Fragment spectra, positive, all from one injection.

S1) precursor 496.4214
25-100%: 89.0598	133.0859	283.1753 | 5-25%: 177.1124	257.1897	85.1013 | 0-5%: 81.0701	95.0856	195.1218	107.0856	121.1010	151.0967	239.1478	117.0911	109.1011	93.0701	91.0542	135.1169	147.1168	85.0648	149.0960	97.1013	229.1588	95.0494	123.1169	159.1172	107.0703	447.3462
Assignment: Ion C26H58NO7+, likely [M+NH4]+ of C26H54O7; structure open. (p = 0.88). RT = 11.3 min.
Ranked candidates for C26H54O7 [M+NH4]+: 3,6,9,12,15,18-Hexaoxadotriacontan-1-ol, CCCCCCCCCCCCCCOCCOCCOCCOCCOCCOCCO, p=0.30; CCCCCCCCCCCCC(C)OCCOCCOCCOCCOCCOCCO (in silico), p=0.07; something else, p=0.63
Fragment ions: 81.0701 C6H9+; 85.1013 C6H13+; 95.0856 C7H11+; 195.1218 C8H19O5+; 257.1897 C18H25O+; 283.1753 C12H27O7+

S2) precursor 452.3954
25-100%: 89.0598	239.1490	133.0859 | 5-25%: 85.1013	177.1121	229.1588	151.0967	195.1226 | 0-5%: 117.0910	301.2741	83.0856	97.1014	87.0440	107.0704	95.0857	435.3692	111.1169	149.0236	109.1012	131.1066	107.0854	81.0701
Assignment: [M+NH4]+ of C24H50O6; probably CCCCCCCCCCCCCCOCCOCCOCCOCCOCCO or a near isomer. Likely class: Organooxygen compounds. (p = 0.73). RT = 11.3 min.
Ranked candidates for C24H50O6 [M+NH4]+: CCCCCCCCCCCCCCOCCOCCOCCOCCOCCO, p=0.73; something else, p=0.27
Fragment ions: 85.1013 C6H13+; 151.0967 C6H15O4+; 195.1226 C8H19O5+; 239.1490 C10H23O6+

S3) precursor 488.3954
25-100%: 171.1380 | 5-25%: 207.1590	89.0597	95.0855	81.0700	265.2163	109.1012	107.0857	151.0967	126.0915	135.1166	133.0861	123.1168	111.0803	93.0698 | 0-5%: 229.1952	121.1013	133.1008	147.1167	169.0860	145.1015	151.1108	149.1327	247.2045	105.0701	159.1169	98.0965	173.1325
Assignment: Tentative composition C27H54NO6+. (p = 0.72). RT = 11.3 min.
Fragment ions: 81.0700 C6H9+; 93.0698 C7H9+; 95.0855 C7H11+; 107.0857 C8H11+; 109.1012 C8H13+; 111.0803 C7H11O+; 121.1013 C9H13+; 123.1168 C9H15+; 126.0915 C7H12NO+; 133.1008 C10H13+; 135.1166 C10H15+; 151.0967 C6H15O4+; 171.1380 C10H19O2+; 207.1590 C10H23O4+; 229.1952 C17H25+; 265.2163 C17H29O2+

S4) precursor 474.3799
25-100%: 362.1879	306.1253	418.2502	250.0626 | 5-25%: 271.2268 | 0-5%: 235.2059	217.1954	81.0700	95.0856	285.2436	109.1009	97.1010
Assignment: Tentative composition C26H52NO6+. This scan alone may not settle the call. Some main peaks are unassigned, so the spectrum may be mixed. RT = 11.3 min

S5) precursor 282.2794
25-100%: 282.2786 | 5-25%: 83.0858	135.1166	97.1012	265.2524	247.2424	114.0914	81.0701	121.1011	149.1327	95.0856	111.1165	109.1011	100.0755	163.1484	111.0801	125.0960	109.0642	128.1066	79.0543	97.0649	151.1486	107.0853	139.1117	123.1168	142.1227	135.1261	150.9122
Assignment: A weak lead: FA 18:1 amide, C18H35NO, [M+H]+. (p = 0.51). RT = 11.3 min.
Fragment ions: 79.0543 C6H7+; 81.0701 C6H9+; 83.0858 C6H11+; 95.0856 C7H11+; 97.0649 C6H9O+; 97.1012 C7H13+; 100.0755 C5H10NO+; 107.0853 C8H11+; 109.0642 C7H9O+; 109.1011 C8H13+; 111.0801 C7H11O+; 111.1165 C8H15+; 114.0914 C6H12NO+; 121.1011 C9H13+; 123.1168 C9H15+; 125.0960 C8H13O+; 128.1066 C7H14NO+; 135.1166 C10H15+; 139.1117 C9H15O+; 142.1227 C8H16NO+; 149.1327 C11H17+; 151.1486 C11H19+; 247.2424 C18H31+; 265.2524 C18H33O+; 282.2786 precursor

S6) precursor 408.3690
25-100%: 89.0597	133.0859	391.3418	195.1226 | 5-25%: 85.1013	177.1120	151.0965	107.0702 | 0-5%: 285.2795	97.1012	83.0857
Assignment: [M+NH4]+ of C22H46O5; a weak lead is 2-[2-[2-(2-tetradecoxyethoxy)ethoxy]ethoxy]ethanol, CCCCCCCCCCCCCCOCCOCCOCCOCCO or something close to it. Likely class: Organooxygen compounds. (p = 0.69). RT = 11.4 min.
Ranked candidates for C22H46O5 [M+NH4]+: 2-[2-[2-(2-tetradecoxyethoxy)ethoxy]ethoxy]ethanol, CCCCCCCCCCCCCCOCCOCCOCCOCCO, p=0.69; something else, p=0.31
Fragment ions: 85.1013 C6H13+; 107.0702 C4H11O3+; 151.0965 C6H15O4+; 195.1226 C8H19O5+; 391.3418 C22H47O5+

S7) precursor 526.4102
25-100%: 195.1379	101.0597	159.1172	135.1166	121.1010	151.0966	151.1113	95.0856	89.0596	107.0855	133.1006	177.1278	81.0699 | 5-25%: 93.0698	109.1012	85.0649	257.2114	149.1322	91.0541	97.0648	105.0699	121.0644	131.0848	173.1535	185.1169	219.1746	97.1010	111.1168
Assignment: Tentative composition C30H56NO6+. (p = 0.57). RT = 11.4 min.
Fragment ions: 81.0699 C6H9+; 85.0649 C5H9O+; 91.0541 C7H7+; 93.0698 C7H9+; 95.0856 C7H11+; 97.0648 C6H9O+; 97.1010 C7H13+; 101.0597 C5H9O2+; 105.0699 C8H9+; 107.0855 C8H11+; 109.1012 C8H13+; 111.1168 C8H15+; 121.0644 C8H9O+; 121.1010 C9H13+; 131.0848 C10H11+; 133.1006 C10H13+; 135.1166 C10H15+; 149.1322 C11H17+; 151.0966 C6H15O4+; 151.1113 C10H15O+; 159.1172 C12H15+; 173.1535 C10H21O2+; 177.1278 C12H17O+; 185.1169 C10H17O3+; 195.1379 C12H19O2+; 219.1746 C15H23O+; 257.2114 C15H29O3+

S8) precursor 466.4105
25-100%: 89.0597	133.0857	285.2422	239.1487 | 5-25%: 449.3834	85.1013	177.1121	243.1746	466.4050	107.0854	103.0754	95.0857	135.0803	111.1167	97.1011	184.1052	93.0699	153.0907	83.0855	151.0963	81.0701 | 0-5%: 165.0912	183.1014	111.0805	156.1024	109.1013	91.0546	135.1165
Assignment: [M+NH4]+ of C25H52O6; a weak lead is CCCCCCCCCCCCCCCOCCOCCOCCOCCOCCO or something close to it. Likely class: Organooxygen compounds. (p = 0.52). RT = 11.6 min.
Ranked candidates for C25H52O6 [M+NH4]+: CCCCCCCCCCCCCCCOCCOCCOCCOCCOCCO, p=0.34; something else, p=0.66
Fragment ions: 81.0701 C6H9+; 83.0855 C6H11+; 85.1013 C6H13+; 93.0699 C7H9+; 95.0857 C7H11+; 97.1011 C7H13+; 103.0754 C5H11O2+; 107.0854 C8H11+; 111.0805 C7H11O+; 111.1167 C8H15+; 135.0803 C9H11O+; 151.0963 C6H15O4+; 153.0907 C9H13O2+; 156.1024 C8H14NO2+; 165.0912 C10H13O2+; 183.1014 C10H15O3+; 239.1487 C10H23O6+; 449.3834 C25H53O6+; 466.4050 precursor

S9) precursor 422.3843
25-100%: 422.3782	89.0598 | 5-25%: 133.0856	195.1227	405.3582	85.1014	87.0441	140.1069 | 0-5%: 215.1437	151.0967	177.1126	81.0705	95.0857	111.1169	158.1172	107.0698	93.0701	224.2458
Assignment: Losses from the precursor: NH3 to 405.3582. Low-mass fragments fit 158.1172 C8H16NO2+, 151.0967 C6H15O4+, 140.1069 C8H14NO+, 133.0856 C6H13O3+, 111.1169 C8H15+, 107.0698 C4H11O3+, 95.0857 C7H11+, 93.0701 C7H9+, 89.0598 C4H9O2+, 87.0441 C4H7O2+, 85.1014 C6H13+. Possible markers: 133.0856 (polyethylene glycol unit), 89.0598 (polyethylene glycol unit). RT = 11.6 min

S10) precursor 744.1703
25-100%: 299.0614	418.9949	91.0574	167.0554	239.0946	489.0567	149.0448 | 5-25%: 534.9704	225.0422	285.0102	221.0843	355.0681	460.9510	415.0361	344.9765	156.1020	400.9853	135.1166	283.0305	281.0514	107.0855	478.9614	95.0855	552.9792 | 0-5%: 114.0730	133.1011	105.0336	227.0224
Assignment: Reads as siloxane background ion. (p = 0.95). RT = 11.7 min

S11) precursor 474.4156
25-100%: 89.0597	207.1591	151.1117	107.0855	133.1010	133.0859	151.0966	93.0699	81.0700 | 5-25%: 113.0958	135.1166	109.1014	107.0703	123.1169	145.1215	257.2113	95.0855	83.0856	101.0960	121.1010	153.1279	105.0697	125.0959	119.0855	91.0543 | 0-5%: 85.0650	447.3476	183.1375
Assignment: Tentative composition C27H56NO5+. (p = 0.57). RT = 11.8 min.
Fragment ions: 81.0700 C6H9+; 83.0856 C6H11+; 85.0650 C5H9O+; 91.0543 C7H7+; 93.0699 C7H9+; 95.0855 C7H11+; 101.0960 C6H13O+; 105.0697 C8H9+; 107.0703 C4H11O3+; 107.0855 C8H11+; 109.1014 C8H13+; 113.0958 C7H13O+; 119.0855 C9H11+; 121.1010 C9H13+; 123.1169 C9H15+; 125.0959 C8H13O+; 133.1010 C10H13+; 135.1166 C10H15+; 145.1215 C8H17O2+; 151.0966 C6H15O4+; 151.1117 C10H15O+; 153.1279 C10H17O+; 183.1375 C11H19O2+; 207.1591 C10H23O4+; 257.2113 C15H29O3+

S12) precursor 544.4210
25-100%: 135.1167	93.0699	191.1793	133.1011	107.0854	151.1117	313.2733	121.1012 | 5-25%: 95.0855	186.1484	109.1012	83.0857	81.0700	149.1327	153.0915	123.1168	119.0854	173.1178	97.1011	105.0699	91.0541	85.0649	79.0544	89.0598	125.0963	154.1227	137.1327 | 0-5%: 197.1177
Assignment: Tentative composition C30H58NO7+. (p = 0.59). RT = 12.0 min.
Fragment ions: 79.0544 C6H7+; 81.0700 C6H9+; 83.0857 C6H11+; 85.0649 C5H9O+; 91.0541 C7H7+; 93.0699 C7H9+; 95.0855 C7H11+; 97.1011 C7H13+; 105.0699 C8H9+; 107.0854 C8H11+; 109.1012 C8H13+; 119.0854 C9H11+; 121.1012 C9H13+; 123.1168 C9H15+; 125.0963 C8H13O+; 133.1011 C10H13+; 135.1167 C10H15+; 137.1327 C10H17+; 149.1327 C11H17+; 151.1117 C10H15O+; 153.0915 C9H13O2+; 154.1227 C9H16NO+; 173.1178 C9H17O3+; 186.1484 C10H20NO2+; 191.1793 C14H23+; 197.1177 C11H17O3+; 313.2733 C19H37O3+

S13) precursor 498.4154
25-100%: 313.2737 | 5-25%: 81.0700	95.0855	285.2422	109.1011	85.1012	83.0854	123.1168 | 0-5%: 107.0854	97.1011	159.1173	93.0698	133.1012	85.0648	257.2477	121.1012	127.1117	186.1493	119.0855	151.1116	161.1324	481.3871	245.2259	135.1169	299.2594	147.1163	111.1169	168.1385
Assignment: Tentative composition C29H56NO5+. RT = 12.0 min.
Fragment ions: 81.0700 C6H9+; 83.0854 C6H11+; 85.1012 C6H13+; 93.0698 C7H9+; 95.0855 C7H11+; 97.1011 C7H13+; 107.0854 C8H11+; 109.1011 C8H13+; 123.1168 C9H15+; 159.1173 C12H15+; 285.2422 C17H33O3+; 313.2737 C19H37O3+

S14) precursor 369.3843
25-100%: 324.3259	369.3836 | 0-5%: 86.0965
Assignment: [M+H]+ of C23H48N2O; probably Stearamidopropyl dimethylamine, CCCCCCCCCCCCCCCCCC(=O)NCCCN(C)C or a near isomer. Likely class: Fatty Acyls. (p = 0.81). RT = 12.5 min.
Ranked candidates for C23H48N2O [M+H]+: Stearamidopropyl dimethylamine, CCCCCCCCCCCCCCCCCC(=O)NCCCN(C)C, p=0.81; something else, p=0.19
Fragment ions: 324.3259 C21H42NO+; 369.3836 precursor

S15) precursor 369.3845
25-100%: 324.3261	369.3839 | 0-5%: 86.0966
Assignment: Ion C23H49N2O+, likely [M+H]+ of C23H48N2O; structure open. (p = 0.77). RT = 12.5 min.
Ranked candidates for C23H48N2O [M+H]+: Stearamidopropyl dimethylamine, CCCCCCCCCCCCCCCCCC(=O)NCCCN(C)C, p=0.30; N-[3-(dimethylamino)propyl]-16-methylheptadecanamide, CC(C)CCCCCCCCCCCCCCC(=O)NCCCN(C)C, p=0.17; something else, p=0.53
Fragment ions: 324.3261 C21H42NO+; 369.3839 precursor

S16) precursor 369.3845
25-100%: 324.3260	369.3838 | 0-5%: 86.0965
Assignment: [M+H]+ of C23H48N2O; probably Stearamidopropyl dimethylamine, CCCCCCCCCCCCCCCCCC(=O)NCCCN(C)C or a near isomer. Likely class: Fatty Acyls. (p = 0.81). RT = 12.7 min.
Ranked candidates for C23H48N2O [M+H]+: Stearamidopropyl dimethylamine, CCCCCCCCCCCCCCCCCC(=O)NCCCN(C)C, p=0.81; something else, p=0.19
Fragment ions: 324.3260 C21H42NO+; 369.3838 precursor

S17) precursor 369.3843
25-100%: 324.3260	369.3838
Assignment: [M+H]+ of C23H48N2O; probably Stearamidopropyl dimethylamine, CCCCCCCCCCCCCCCCCC(=O)NCCCN(C)C or a near isomer. Likely class: Fatty Acyls. (p = 0.74). RT = 12.8 min.
Ranked candidates for C23H48N2O [M+H]+: Stearamidopropyl dimethylamine, CCCCCCCCCCCCCCCCCC(=O)NCCCN(C)C, p=0.74; something else, p=0.26
Fragment ions: 324.3260 C21H42NO+; 369.3838 precursor

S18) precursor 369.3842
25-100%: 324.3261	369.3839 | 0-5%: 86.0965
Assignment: [M+H]+ of C23H48N2O; probably Stearamidopropyl dimethylamine, CCCCCCCCCCCCCCCCCC(=O)NCCCN(C)C or a near isomer. Likely class: Fatty Acyls. (p = 0.81). RT = 12.9 min.
Ranked candidates for C23H48N2O [M+H]+: Stearamidopropyl dimethylamine, CCCCCCCCCCCCCCCCCC(=O)NCCCN(C)C, p=0.81; something else, p=0.19
Fragment ions: 324.3261 C21H42NO+; 369.3839 precursor

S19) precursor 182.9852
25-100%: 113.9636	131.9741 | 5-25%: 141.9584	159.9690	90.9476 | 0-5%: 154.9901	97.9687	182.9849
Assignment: Reads as inorganic or metal-containing ion. (p = 0.80). RT = 13.2 min

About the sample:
Source given for the study: environmental samples
Instrument: Q Exactive
Preparation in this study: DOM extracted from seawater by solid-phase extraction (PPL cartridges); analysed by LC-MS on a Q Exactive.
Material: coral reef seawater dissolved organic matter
Method: Q Exactive LC-MS
Setting: coral reef
Extract: solid-phase extraction (PPL)
Title: DOM - Curacao Coral Reef
MassIVE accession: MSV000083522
